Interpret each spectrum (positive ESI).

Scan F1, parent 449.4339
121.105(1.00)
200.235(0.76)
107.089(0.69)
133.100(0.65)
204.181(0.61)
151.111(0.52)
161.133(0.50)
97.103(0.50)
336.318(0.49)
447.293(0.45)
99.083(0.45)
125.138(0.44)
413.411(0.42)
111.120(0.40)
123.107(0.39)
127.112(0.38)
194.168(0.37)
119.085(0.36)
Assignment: Ion formula probably C30H57O2+. This ion alone may not settle the call. Much of the strong signal is not assigned to this ion. RT = 9.4 min

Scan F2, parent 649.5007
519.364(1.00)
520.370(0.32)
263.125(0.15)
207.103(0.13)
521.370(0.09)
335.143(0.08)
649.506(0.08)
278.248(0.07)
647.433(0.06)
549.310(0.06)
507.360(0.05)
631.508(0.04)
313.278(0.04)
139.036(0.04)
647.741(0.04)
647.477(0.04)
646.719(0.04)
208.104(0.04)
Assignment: Ion formula probably C37H70NaO7+. This scan alone may not settle the call. RT = 9.5 min

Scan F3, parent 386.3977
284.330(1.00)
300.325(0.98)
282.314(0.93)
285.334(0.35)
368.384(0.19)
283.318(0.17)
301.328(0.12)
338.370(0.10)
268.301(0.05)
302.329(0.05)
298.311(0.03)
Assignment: Ion formula probably C24H52NO2+. This ion alone may not settle the call. RT = 9.4 min

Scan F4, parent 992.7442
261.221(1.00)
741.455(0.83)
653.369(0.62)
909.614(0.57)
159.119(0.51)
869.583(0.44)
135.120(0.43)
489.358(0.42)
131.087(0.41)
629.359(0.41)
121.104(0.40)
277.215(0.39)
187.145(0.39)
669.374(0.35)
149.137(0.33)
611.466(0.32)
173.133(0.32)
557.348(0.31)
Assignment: Ion formula probably C61H103NO7P+. RT = 9.2 min

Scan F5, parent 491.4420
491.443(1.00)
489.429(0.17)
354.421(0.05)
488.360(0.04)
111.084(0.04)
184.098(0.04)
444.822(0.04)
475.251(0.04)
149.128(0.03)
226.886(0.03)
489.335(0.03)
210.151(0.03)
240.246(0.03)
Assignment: Ion formula probably C30H60NaO3+. This scan alone may not settle the call. RT = 9.6 min

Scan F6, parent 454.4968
300.326(1.00) = C19H42NO+
452.519(0.35)
301.328(0.16)
282.315(0.06) = C19H40N+
109.104(0.04)
Assignment: Ion formula probably C30H64NO+. RT = 9.2 min

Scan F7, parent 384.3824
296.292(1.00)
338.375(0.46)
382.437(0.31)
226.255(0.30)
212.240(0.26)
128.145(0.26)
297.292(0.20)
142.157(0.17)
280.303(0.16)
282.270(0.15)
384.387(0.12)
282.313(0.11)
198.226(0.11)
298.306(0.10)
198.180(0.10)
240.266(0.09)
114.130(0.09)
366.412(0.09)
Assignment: Ion formula probably C24H50NO2+. Much of the strong signal is not assigned to this ion. RT = 9.0 min

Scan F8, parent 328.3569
282.316(1.00) = C19H40N+
283.316(0.44)
100.113(0.12) = C6H14N+
328.356(0.11) = precursor
326.374(0.11)
268.301(0.10) = C18H38N+
156.177(0.06)
310.310(0.06)
174.191(0.05)
240.269(0.05) = C16H34N+
114.129(0.05) = C7H16N+
217.116(0.05)
248.896(0.05)
175.191(0.04)
199.228(0.04)
226.258(0.04)
283.197(0.04)
280.269(0.04)
Assignment: C21H46NO+; most likely C21H45NO as [M+H]+. No structure assigned. This scan alone may not settle the call. RT = 10.1 min

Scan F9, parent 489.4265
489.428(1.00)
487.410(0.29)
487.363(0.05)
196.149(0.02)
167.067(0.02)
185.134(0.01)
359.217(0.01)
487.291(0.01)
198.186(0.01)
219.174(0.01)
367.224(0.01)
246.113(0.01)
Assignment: Ion formula probably C30H58NaO3+. This ion alone may not settle the call. RT = 9.4 min

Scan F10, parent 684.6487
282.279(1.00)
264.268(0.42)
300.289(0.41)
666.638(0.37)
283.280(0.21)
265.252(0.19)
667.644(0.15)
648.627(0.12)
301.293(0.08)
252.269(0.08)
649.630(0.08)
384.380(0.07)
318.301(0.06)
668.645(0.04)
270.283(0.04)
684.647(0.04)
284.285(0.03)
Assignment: Ion formula probably C42H86NO5+. This scan alone may not settle the call. RT = 9.2 min

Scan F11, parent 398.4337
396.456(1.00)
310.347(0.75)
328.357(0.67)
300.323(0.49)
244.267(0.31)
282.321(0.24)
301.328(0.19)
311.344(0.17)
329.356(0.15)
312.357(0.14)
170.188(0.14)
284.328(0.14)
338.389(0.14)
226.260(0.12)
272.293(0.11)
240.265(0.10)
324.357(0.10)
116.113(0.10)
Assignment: Ion formula probably C26H56NO+. This scan alone may not settle the call. RT = 10.0 min

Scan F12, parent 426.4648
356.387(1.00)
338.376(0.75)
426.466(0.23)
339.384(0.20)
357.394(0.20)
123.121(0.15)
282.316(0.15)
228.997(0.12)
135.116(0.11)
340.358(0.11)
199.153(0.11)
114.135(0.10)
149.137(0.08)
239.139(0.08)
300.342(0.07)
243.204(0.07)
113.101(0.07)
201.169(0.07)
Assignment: Ion formula probably C28H60NO+. This scan alone may not settle the call. RT = 9.0 min

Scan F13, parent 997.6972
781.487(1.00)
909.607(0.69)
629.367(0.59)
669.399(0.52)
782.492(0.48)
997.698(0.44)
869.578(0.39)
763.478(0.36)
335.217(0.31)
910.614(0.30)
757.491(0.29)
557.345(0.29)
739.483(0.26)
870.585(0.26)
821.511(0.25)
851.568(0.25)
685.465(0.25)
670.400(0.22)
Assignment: Ion formula probably C61H99NaO7P+. This ion alone may not settle the call. RT = 9.2 min

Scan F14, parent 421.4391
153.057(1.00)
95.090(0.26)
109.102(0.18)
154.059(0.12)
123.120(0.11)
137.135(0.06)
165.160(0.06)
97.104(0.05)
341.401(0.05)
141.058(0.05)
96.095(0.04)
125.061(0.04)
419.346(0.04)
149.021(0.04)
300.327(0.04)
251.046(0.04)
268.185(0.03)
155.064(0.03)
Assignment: Ion formula probably C29H57O+. This ion alone may not settle the call. Much of the strong signal is not assigned to this ion. RT = 9.0 min

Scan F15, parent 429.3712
165.092(1.00) = C10H13O2+
191.106(0.21)
177.092(0.20) = C11H13O2+
163.112(0.18) = C11H15O+
205.123(0.14) = C13H17O2+
219.138(0.13) = C14H19O2+
149.097(0.12) = C10H13O+
166.096(0.12)
175.115(0.11)
135.080(0.10)
192.109(0.07)
177.122(0.06)
137.097(0.05) = C9H13O+
179.108(0.05) = C11H15O2+
338.378(0.05)
356.386(0.05)
173.097(0.05) = C12H13O+
357.393(0.04)
Assignment: C29H49O2+; most likely C29H48O2 as [M+H]+. No structure assigned. Class: Prenol lipids. RT = 9.1 min.
Candidates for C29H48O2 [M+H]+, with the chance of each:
- C=C(C)CCCC(C)CCCC(C)CCCC1(C)CCc2c(C)c(O)c(C)c(C)c2O1 (30%)
- C=C(C)C(CCC(C)CCCC(C)C)CCC1(C)CCc2c(C)c(O)c(C)c(C)c2O1 (3%)
- not listed (67%)

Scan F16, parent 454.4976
300.326(1.00) = C19H42NO+
452.517(0.35)
301.328(0.26)
282.312(0.06)
Assignment: Ion formula probably C30H64NO+. RT = 9.8 min

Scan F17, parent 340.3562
340.356(1.00) = precursor
322.346(0.13) = C22H44N+
98.101(0.02)
323.347(0.02)
97.104(0.02)
112.115(0.01)
154.157(0.01)
140.143(0.01)
294.321(0.01)
284.285(0.01)
196.205(0.01)
238.261(0.01)
280.286(0.01)
Assignment: C22H46NO+; most likely C22H45NO as [M+H]+. No structure assigned. RT = 9.5 min.
Candidates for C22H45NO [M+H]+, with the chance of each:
- 2-[[(Z)-icos-11-enyl]amino]ethanol, CCCCCCCCC=CCCCCCCCCCCNCCO (28%)
- 3-(nonadec-1-enylamino)propan-1-ol, CCCCCCCCCCCCCCCCCC=CNCCCO (6%)
- CCCCCCCCCCCCCCCCC1CCC(O)C(C)N1 (in silico) (3%)
- not listed (63%)

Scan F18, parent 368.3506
282.316(1.00) = C19H40N+
326.340(0.24)
283.316(0.20)
366.405(0.14)
324.329(0.06) = C21H42NO+
280.300(0.06) = C19H38N+
366.372(0.05)
312.333(0.05)
327.347(0.05)
197.060(0.04)
308.312(0.04)
312.363(0.03)
186.148(0.03)
298.315(0.03)
314.331(0.03)
284.324(0.03)
Assignment: Ion formula C23H46NO2+; adduct and structure open. This scan alone may not settle the call. RT = 9.1 min

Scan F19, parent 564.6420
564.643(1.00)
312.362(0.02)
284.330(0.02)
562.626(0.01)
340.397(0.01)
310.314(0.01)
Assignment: Ion formula C39H82N+; adduct and structure open. This scan alone may not settle the call. RT = 10.2 min

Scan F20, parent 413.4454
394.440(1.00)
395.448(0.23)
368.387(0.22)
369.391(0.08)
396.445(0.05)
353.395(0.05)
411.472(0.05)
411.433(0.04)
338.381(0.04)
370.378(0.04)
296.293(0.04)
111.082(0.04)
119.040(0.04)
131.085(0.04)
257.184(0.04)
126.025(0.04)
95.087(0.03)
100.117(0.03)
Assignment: Ion formula probably C26H57N2O+. This ion alone may not settle the call. Much of the strong signal is not assigned to this ion. RT = 9.8 min

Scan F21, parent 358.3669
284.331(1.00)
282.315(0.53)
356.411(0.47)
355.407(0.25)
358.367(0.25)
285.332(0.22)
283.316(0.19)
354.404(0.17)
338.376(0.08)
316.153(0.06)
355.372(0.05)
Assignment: Ion formula C22H48NO2+; adduct and structure open. This scan alone may not settle the call. RT = 9.1 min

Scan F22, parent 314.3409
282.316(1.00) = C19H40N+
314.338(0.23)
283.317(0.18)
254.287(0.13) = C17H36N+
268.304(0.06)
114.132(0.05)
226.254(0.05) = C15H32N+
143.164(0.04)
240.264(0.04)
156.178(0.04)
193.164(0.04)
210.109(0.04)
212.238(0.04)
115.039(0.03)
244.254(0.03)
258.283(0.03)
270.313(0.03)
243.110(0.03)
Assignment: Ion formula probably C20H44NO+. This scan alone may not settle the call. RT = 9.8 min

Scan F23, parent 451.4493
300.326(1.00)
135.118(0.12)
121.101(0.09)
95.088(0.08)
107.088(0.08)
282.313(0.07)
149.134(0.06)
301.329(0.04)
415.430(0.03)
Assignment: Ion formula probably C30H59O2+. This scan alone may not settle the call. Much of the strong signal is not assigned to this ion. RT = 9.6 min

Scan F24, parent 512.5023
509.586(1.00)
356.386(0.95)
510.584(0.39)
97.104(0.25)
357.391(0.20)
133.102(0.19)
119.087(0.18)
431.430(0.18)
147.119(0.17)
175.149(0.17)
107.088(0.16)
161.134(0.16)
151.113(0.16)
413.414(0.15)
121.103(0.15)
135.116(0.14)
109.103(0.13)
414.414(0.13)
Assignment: Ion formula C32H66NO3+; adduct and structure open. This scan alone may not settle the call. Much of the strong signal is not assigned to this ion. RT = 9.4 min

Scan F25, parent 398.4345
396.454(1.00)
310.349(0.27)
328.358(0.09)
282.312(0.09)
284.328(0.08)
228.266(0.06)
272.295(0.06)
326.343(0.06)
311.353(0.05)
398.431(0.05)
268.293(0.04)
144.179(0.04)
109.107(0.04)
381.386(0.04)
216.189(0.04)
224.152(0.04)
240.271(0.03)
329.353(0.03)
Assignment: Ion formula probably C26H56NO+. Much of the strong signal is not assigned to this ion. RT = 9.4 min

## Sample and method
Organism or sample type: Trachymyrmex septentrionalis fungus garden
Acquired on: maXis
Treatment: PBS control
Material: fungus garden
Time: day 4
Extract: dichloromethane:methanol 2:1
Project: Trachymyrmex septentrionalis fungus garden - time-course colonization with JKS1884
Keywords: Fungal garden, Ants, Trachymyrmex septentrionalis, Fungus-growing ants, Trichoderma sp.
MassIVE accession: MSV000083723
